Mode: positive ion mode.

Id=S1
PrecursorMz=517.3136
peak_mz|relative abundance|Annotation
135.1151|122|C10H15+
159.1121|186|
173.1365|101|
174.0916|91|
175.1463|143|C13H19+
177.1600|108|
187.1395|89|
221.1514|1000|C14H21O2+
222.1555|153|
279.1575|157|C16H23O4+
419.2909|127|C29H39O2+ loss of CH6O5
437.3039|174|C29H41O3+ loss of CH4O4
439.2863|92|C28H39O4+ loss of C2H6O3
453.2975|348|C29H41O4+ loss of CH2O2 + H2O
455.3194|188|C29H43O4+ loss of CH2O3
462.2606|99|
463.2736|141|C26H39O7+ loss of C4H6
481.2921|432|C30H41O5+ loss of 2 H2O
485.3352|118|
499.3080|413|C30H43O6+ loss of H2O
500.3144|263|
517.3088|221|
Tentative composition C30H45O7+. Eluted at 289 s.

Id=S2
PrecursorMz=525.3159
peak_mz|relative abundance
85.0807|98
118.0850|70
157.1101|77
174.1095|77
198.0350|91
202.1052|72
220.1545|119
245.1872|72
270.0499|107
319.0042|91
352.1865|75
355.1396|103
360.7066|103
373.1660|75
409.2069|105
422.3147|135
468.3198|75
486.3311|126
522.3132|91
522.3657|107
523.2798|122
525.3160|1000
Tentative composition C30H46NaO6+. Another ion of the same compound would help confirm this. Eluted at 292 s.

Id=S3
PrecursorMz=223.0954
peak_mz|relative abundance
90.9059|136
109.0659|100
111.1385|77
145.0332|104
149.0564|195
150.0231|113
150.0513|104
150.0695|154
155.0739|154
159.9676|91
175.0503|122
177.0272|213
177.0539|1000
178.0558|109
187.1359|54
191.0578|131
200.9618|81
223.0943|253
Likely formula C12H14O4 ([M+H]+, ion C12H15O4+). Eluted at 299 s.

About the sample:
Source: Mus musculus
Mass spectrometer: maXis
This injection: method: reverse phase C18, ESI positive, maXis Impact HD; treatment: normal chow diet; strain: C57Bl/6; extract: ethanol-water (9:1); time: 2 months; antibiotics: none; material: feces
Title: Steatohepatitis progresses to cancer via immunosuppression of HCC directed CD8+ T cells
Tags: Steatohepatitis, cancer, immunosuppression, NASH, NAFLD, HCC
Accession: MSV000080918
